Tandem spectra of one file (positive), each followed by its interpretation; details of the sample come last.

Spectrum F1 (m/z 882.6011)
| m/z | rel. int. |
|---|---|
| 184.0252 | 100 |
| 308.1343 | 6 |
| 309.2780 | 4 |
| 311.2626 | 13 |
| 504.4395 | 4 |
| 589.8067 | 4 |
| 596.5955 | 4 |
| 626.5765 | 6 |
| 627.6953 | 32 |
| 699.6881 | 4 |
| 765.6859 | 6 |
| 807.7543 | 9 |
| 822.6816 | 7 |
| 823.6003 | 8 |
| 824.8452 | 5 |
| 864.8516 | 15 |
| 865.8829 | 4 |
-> Best ion formula, uncertain: C52H85NO8P+. A better scan would help confirm this. It comes off at 3246 s.

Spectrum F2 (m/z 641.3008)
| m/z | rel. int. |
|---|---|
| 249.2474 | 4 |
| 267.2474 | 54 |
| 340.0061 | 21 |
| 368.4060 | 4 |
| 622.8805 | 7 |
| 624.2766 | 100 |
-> Losses from the precursor: NH3 to 624.2766. Ranked ion formulas (unconfirmed): C35H43F2N2O7+, score 0.38. It comes off at 3254 s.

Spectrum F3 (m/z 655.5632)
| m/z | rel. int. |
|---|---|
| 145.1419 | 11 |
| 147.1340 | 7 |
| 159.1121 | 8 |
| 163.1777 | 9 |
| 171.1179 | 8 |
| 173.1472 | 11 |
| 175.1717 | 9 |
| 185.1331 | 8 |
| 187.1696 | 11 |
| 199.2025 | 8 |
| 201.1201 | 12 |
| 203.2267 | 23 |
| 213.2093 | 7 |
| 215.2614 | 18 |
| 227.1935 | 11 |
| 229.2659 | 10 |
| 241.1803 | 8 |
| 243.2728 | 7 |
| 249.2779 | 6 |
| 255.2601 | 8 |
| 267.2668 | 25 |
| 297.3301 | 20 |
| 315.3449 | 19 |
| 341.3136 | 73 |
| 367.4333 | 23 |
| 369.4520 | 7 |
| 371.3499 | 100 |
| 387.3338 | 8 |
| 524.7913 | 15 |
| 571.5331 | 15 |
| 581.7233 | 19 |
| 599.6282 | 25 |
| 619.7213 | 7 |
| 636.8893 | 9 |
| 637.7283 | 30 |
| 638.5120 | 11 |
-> Ion formula C43H75O4+; adduct and structure open. A better scan would help confirm this. It comes off at 3263 s.

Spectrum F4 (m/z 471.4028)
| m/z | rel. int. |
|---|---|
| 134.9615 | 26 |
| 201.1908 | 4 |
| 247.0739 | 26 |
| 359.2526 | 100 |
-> Ion formula C28H55O5+; adduct and structure open. A better scan would help confirm this. Some main peaks are unassigned, so the spectrum may be mixed. It comes off at 3265 s.

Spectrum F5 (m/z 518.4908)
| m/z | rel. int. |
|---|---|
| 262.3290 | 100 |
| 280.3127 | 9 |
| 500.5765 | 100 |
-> Ion formula C34H64NO2+; adduct and structure open. A better scan would help confirm this. Some main peaks are unassigned, so the spectrum may be mixed. It comes off at 3274 s.

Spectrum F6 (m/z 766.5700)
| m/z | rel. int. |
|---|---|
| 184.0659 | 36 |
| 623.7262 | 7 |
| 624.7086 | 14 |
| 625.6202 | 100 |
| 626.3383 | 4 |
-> Best ion formula, uncertain: C44H81NO7P+. A better scan would help confirm this. It comes off at 3278 s.

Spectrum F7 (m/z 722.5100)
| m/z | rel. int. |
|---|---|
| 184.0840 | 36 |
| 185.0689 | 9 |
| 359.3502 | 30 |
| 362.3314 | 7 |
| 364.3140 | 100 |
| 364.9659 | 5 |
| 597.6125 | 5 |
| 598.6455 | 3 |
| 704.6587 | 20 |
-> Ion formula C41H73NO7P+; adduct and structure open. Class: Glycerophospholipids. A better scan would help confirm this. Estimated probability 0.94. It comes off at 3287 s.
Fragment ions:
  359.3502 C22H47O3+

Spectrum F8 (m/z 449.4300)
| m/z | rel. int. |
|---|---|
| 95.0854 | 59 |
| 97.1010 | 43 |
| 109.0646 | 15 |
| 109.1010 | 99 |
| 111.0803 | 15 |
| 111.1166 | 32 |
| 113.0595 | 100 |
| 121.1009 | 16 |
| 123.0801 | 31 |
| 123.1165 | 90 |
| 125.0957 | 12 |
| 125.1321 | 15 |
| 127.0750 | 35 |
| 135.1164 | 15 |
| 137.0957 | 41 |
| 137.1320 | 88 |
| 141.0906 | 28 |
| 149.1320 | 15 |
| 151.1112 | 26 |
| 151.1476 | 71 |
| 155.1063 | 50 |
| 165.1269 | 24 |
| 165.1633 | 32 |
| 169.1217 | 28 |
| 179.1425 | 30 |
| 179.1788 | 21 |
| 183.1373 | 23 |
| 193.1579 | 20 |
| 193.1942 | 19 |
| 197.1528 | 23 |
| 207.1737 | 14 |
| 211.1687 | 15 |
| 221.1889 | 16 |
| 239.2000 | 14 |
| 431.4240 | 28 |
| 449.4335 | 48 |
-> By mass alone: 165.1633 C12H21+, 151.1476 C11H19+, 149.1320 C11H17+, 137.1320 C10H17+, 135.1164 C10H15+, 125.1321 C9H17+, 123.1165 C9H15+, 121.1009 C9H13+, 111.1166 C8H15+, 109.1010 C8H13+, 97.1010 C7H13+, 95.0854 C7H11+. It comes off at 3293 s.

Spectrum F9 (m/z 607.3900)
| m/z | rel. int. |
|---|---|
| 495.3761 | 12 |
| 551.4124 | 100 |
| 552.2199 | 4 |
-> Best ion formula, uncertain: C38H56O4P+. A better scan would help confirm this. It comes off at 3321 s.

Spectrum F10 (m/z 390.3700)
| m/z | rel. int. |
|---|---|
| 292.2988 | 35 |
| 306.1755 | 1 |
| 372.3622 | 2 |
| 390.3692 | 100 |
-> Ranked ion formulas (unconfirmed): C26H48NO+, score 0.84. Top candidate: [M+H]+ of C26H47NO. Under C26H48NO+: fragments: 372.3622 C26H46N+, 292.2988 C20H38N+. It comes off at 3331 s.

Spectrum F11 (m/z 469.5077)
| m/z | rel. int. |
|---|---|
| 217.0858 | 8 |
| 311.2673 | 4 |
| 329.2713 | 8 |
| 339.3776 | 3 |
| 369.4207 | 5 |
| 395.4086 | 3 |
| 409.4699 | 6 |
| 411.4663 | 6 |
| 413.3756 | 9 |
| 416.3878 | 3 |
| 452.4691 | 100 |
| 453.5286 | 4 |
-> Best ion formula, uncertain: C30H65N2O+. A better scan would help confirm this. It comes off at 3366 s.

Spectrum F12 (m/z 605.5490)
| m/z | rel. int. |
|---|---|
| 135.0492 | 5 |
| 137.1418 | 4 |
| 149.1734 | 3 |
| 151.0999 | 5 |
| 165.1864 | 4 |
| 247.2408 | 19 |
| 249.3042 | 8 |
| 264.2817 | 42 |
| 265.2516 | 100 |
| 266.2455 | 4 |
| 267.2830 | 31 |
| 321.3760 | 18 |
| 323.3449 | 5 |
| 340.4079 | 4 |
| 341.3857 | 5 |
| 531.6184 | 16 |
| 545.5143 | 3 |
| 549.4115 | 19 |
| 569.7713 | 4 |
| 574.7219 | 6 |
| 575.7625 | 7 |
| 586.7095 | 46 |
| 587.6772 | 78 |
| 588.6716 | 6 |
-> Best ion formula, uncertain: C39H73O4+. It comes off at 3369 s.

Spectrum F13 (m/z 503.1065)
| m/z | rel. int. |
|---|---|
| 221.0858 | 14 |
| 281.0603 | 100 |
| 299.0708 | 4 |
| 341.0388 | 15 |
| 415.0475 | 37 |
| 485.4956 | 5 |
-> Reads as siloxane background ion. A better scan would help confirm this. Estimated probability 0.93. It comes off at 3372 s.

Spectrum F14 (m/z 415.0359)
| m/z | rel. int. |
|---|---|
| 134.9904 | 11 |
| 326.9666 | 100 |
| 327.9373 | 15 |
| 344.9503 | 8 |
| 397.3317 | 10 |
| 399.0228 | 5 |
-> Reads as inorganic or metal-containing ion. A better scan would help confirm this. Estimated probability 0.77. It comes off at 3373 s.

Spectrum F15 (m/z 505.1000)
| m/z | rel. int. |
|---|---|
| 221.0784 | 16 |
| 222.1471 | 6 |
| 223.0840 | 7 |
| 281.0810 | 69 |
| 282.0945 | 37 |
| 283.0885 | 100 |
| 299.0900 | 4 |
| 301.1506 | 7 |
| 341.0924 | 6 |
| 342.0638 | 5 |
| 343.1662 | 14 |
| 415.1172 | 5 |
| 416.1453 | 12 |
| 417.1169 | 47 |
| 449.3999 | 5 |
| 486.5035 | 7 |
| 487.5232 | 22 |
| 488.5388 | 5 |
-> Reads as siloxane background ion. A better scan would help confirm this. Estimated probability 0.93. It comes off at 3381 s.

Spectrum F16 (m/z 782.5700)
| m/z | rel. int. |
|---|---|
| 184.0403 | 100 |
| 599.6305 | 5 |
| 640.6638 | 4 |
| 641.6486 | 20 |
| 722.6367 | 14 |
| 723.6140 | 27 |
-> Likely the lipid PC 36:4 (C44H80NO8P, [M+H]+). A better scan would help confirm this. Estimated probability 0.71. It comes off at 3381 s.
Fragment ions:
  184.0403 C11H6NO2+

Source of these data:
Source: Homo sapiens
Instrument: LTQ Orbitrap Velos
Preparation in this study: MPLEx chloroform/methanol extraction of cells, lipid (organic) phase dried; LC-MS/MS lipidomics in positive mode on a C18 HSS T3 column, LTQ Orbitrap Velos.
Time: 48 h
Treatment: mock infection (control)
Method: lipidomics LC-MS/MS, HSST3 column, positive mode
Material: primary lung fibroblasts
Title: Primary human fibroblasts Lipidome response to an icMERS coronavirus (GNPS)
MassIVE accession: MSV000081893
